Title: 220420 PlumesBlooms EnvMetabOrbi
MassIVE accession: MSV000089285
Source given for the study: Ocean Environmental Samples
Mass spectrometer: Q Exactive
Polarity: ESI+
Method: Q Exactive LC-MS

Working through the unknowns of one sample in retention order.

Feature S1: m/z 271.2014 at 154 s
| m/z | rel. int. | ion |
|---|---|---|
| 81.070 | 15 | C6H9+ |
| 85.065 | 15 | C5H9O+ |
| 86.097 | 22 | C5H12N+ |
| 88.076 | 10 | C4H10NO+ |
| 109.065 | 14 | C7H9O+ |
| 127.075 | 20 | C7H11O2+ |
| 128.107 | 38 | C7H14NO+ |
| 141.091 | 4 | C8H13O2+ |
| 145.134 | 100 | C7H17N2O+ |
| 179.070 | 3 |  |
| 207.066 | 4 |  |
| 208.096 | 3 |  |
| 211.027 | 4 |  |
| 229.118 | 3 |  |
| 235.094 | 3 |  |
| 236.091 | 3 |  |
| 254.101 | 8 |  |
| 271.203 | 41 | C14H27N2O3+ precursor |
Best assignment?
Ion formula probably C14H27N2O3+. Confidence 0.72.

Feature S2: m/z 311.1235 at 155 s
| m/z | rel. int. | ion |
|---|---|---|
| 124.076 | 33 | C7H10NO+ |
| 126.055 | 25 | C6H8NO2+ |
| 138.055 | 19 | C7H8NO2+ |
| 204.102 | 15 | C12H14NO2+ |
| 232.097 | 27 | C13H14NO3+ loss of CH5NO3 |
| 247.107 | 25 |  |
| 248.091 | 23 | C13H14NO4+ loss of CH5NO2 |
| 250.107 | 20 | C13H16NO4+ loss of CH3NO2 |
| 265.118 | 31 | C13H17N2O4+ loss of CH2O2 |
| 267.134 | 17 | C13H19N2O4+ loss of CO2 |
| 275.102 | 60 | C14H15N2O4+ loss of 2 H2O |
| 275.138 | 22 |  |
| 276.087 | 25 | C14H14NO5+ loss of H2O + NH3 |
| 293.113 | 100 | C14H17N2O5+ loss of H2O |
| 293.149 | 43 |  |
| 294.097 | 62 | C14H16NO6+ loss of NH3 |
| 294.135 | 33 |  |
| 311.124 | 88 | C14H19N2O6+ precursor |
Identity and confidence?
Ion formula C14H19N2O6+; adduct and structure open. A better scan would help confirm this. Confidence 0.92.

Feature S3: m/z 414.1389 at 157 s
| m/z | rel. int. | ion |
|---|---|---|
| 101.060 | 33 | C5H9O2+ |
| 111.044 | 25 | C6H7O2+ |
| 287.091 | 26 | C16H15O5+ |
| 287.128 | 18 | C17H19O4+ |
| 305.102 | 23 | C16H17O6+ |
| 315.086 | 32 | C17H15O6+ loss of CH9NO4 |
| 315.123 | 34 |  |
| 333.097 | 53 | C17H17O7+ loss of CH7NO3 |
| 333.134 | 36 |  |
| 343.081 | 19 | C18H15O7+ loss of H9NO3 |
| 343.118 | 26 |  |
| 351.108 | 44 | C17H19O8+ loss of CH5NO2 |
| 361.092 | 54 | C18H17O8+ loss of 2 H2O + NH3 |
| 361.129 | 56 |  |
| 379.103 | 100 | C18H19O9+ loss of H2O + NH3 |
| 379.141 | 61 |  |
| 397.107 | 56 |  |
| 397.155 | 29 |  |
What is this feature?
Ion C18H24NO10+, likely [M+NH4]+ of C18H20O10; structure open. Confidence 0.90.

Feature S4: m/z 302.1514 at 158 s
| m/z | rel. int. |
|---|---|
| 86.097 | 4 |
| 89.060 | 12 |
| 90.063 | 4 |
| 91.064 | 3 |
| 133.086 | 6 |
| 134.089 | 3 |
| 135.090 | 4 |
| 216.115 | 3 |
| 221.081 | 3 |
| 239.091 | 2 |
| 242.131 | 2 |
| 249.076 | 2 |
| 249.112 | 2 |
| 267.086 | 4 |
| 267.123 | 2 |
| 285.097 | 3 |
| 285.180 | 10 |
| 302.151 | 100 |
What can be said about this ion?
Losses from the precursor: C2H4O2 to 242.131. By mass alone: 89.060 C4H9O2+, 86.097 C5H12N+. Commonly read as 89.060 (polyethylene glycol unit), 86.097 (leucine or isoleucine immonium), though other structures fit.

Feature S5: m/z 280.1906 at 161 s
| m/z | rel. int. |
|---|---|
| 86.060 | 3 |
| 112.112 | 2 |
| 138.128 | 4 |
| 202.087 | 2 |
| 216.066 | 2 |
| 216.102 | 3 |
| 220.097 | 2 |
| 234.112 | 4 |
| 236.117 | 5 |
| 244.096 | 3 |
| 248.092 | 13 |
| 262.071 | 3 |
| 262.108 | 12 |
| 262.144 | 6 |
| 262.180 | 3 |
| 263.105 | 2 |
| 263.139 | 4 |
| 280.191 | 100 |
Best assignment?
Ion formula probably C16H26NO3+. The call may need more than this one scan.

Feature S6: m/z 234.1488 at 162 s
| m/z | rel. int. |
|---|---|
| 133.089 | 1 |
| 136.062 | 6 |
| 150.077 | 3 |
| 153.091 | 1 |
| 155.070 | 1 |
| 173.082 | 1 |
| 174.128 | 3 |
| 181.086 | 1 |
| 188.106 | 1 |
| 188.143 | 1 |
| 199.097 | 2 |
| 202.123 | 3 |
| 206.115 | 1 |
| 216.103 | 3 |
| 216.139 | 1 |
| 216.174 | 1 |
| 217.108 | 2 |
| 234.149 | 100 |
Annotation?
Ion formula C14H20NO2+; adduct and structure open.

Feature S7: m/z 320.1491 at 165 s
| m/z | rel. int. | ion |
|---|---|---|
| 96.081 | 3 |  |
| 193.085 | 2 |  |
| 202.122 | 7 | C13H16NO+ |
| 202.159 | 4 | C14H20N+ |
| 221.093 | 2 |  |
| 230.154 | 67 | C15H20NO+ loss of C2H2O4 |
| 239.091 | 4 | C12H15O5+ loss of C5H7N |
| 240.138 | 5 | C16H18NO+ loss of CH4O4 |
| 257.102 | 3 |  |
| 258.149 | 26 | C16H20NO2+ loss of CH2O3 |
| 267.086 | 4 |  |
| 267.122 | 3 | C14H19O5+ loss of C3H3N |
| 276.160 | 11 | C16H22NO3+ loss of CO2 |
| 285.096 | 6 |  |
| 302.115 | 15 | C17H18O5+• |
| 302.143 | 3 |  |
| 303.137 | 2 |  |
| 320.150 | 100 | C17H22NO5+ precursor |
Identity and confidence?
Ion C17H22NO5+, likely [M+H]+ of C17H21NO5; structure open. Confidence 0.87.

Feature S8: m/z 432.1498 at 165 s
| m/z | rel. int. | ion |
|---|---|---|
| 89.060 | 61 | C4H9O2+ |
| 133.086 | 46 |  |
| 259.096 | 27 | C15H15O4+ |
| 283.175 | 50 |  |
| 287.091 | 37 | C16H15O5+ |
| 305.102 | 41 | C16H17O6+ |
| 315.086 | 28 | C17H15O6+ |
| 315.123 | 32 |  |
| 333.096 | 72 | C17H17O7+ loss of CH9NO4 |
| 333.134 | 41 |  |
| 351.108 | 83 | C17H19O8+ loss of CH7NO3 |
| 361.091 | 48 | C18H17O8+ loss of H9NO3 |
| 361.129 | 47 |  |
| 369.118 | 41 | C17H21O9+ loss of CH5NO2 |
| 379.102 | 89 | C18H19O9+ loss of 2 H2O + NH3 |
| 379.140 | 49 |  |
| 397.110 | 100 |  |
| 415.118 | 27 |  |
Identity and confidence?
Ion C18H26NO11+, likely [M+NH4]+ of C18H22O11; structure open. Confidence 0.90.

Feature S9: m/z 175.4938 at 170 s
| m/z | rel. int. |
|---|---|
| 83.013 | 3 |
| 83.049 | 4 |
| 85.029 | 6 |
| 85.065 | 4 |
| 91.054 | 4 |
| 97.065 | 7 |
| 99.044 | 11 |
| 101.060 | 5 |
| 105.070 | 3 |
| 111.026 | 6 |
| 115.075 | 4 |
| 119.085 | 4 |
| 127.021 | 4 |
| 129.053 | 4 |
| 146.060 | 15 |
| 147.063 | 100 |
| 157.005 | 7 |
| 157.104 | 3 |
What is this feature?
Reads as siloxane background ion. Confidence 0.95.

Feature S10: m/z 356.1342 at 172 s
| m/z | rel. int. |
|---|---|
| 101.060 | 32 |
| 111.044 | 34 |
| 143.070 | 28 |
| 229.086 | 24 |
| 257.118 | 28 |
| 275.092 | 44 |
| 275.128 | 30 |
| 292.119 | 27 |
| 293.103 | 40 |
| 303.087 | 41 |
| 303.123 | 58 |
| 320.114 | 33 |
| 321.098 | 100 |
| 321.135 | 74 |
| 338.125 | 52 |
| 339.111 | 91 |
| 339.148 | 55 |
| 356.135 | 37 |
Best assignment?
Ion formula probably C16H22NO8+.

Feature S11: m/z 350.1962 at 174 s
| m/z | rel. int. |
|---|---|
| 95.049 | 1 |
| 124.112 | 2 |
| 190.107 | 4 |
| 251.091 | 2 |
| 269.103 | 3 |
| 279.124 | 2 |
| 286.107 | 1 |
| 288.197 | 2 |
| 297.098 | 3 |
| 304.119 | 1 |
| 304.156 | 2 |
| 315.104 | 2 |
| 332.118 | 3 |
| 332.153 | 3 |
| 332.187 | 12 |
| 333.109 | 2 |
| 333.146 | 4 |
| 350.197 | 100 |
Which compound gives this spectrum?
Ion formula probably C19H28NO5+.

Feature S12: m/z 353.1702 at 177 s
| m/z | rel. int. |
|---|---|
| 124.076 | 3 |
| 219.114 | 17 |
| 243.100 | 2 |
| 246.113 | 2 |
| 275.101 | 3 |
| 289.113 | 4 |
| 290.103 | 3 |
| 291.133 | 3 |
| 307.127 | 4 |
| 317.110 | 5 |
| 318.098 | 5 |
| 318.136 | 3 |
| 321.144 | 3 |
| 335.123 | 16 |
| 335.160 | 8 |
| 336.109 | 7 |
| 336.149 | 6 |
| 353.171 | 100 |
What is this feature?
Losses from the precursor: H2O to 335.160, CH4O to 321.144. By mass alone: 124.076 C7H10NO+.

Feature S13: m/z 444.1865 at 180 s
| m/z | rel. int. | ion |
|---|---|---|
| 273.112 | 22 |  |
| 299.091 | 23 | C17H15O5+ |
| 299.128 | 22 | C18H19O4+ |
| 317.102 | 37 | C17H17O6+ |
| 327.123 | 28 | C19H19O5+ |
| 335.113 | 22 | C17H19O7+ |
| 345.096 | 46 | C18H17O7+ loss of C2H13NO3 |
| 345.133 | 40 | C19H21O6+ loss of CH9NO4 |
| 363.107 | 60 | C18H19O8+ loss of C2H11NO2 |
| 363.145 | 31 | C19H23O7+ loss of CH7NO3 |
| 373.091 | 24 |  |
| 373.128 | 39 | C20H21O7+ loss of H9NO3 |
| 381.116 | 36 |  |
| 391.102 | 77 |  |
| 391.141 | 49 |  |
| 409.113 | 100 |  |
| 409.153 | 43 |  |
| 427.118 | 40 |  |
Annotation?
Ion C20H30NO10+, likely [M+NH4]+ of C20H26O10; structure open. Confidence 0.95.

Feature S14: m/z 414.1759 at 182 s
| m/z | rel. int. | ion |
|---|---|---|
| 269.117 | 28 | C17H17O3+ |
| 287.092 | 30 | C16H15O5+ |
| 287.128 | 36 | C17H19O4+ |
| 297.112 | 30 | C18H17O4+ |
| 305.102 | 25 | C16H17O6+ |
| 315.086 | 36 | C17H15O6+ loss of C2H13NO3 |
| 315.123 | 55 | C18H19O5+ loss of CH9NO4 |
| 333.097 | 67 | C17H17O7+ loss of C2H11NO2 |
| 333.134 | 53 | C18H21O6+ loss of CH7NO3 |
| 343.118 | 42 | C19H19O6+ loss of H9NO3 |
| 351.108 | 47 | C17H19O8+ loss of C2H9NO |
| 351.145 | 24 |  |
| 361.091 | 48 |  |
| 361.129 | 86 | C19H21O7+ loss of 2 H2O + NH3 |
| 379.102 | 100 |  |
| 379.140 | 90 |  |
| 397.113 | 56 |  |
| 397.152 | 49 |  |
What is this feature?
Ion C19H28NO9+, likely [M+NH4]+ of C19H24O9; structure open. Confidence 0.98.

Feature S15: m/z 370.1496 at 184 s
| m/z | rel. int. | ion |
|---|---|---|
| 99.044 | 17 | C5H7O2+ |
| 201.091 | 17 | C13H13O2+ |
| 243.102 | 23 | C15H15O3+ |
| 261.112 | 19 | C15H17O4+ |
| 271.097 | 32 | C16H15O4+ loss of CH9NO4 |
| 271.133 | 18 |  |
| 289.107 | 48 | C16H17O5+ loss of CH7NO3 |
| 289.144 | 21 |  |
| 307.119 | 39 |  |
| 317.102 | 47 | C17H17O6+ loss of 2 H2O + NH3 |
| 317.139 | 38 |  |
| 335.114 | 100 |  |
| 335.150 | 38 |  |
| 352.103 | 21 |  |
| 352.139 | 30 | C17H22NO7+ loss of H2O |
| 353.127 | 90 |  |
| 353.161 | 17 |  |
| 370.150 | 27 | C17H24NO8+ precursor |
What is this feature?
Ion formula C17H24NO8+; adduct and structure open. Confidence 1.00.
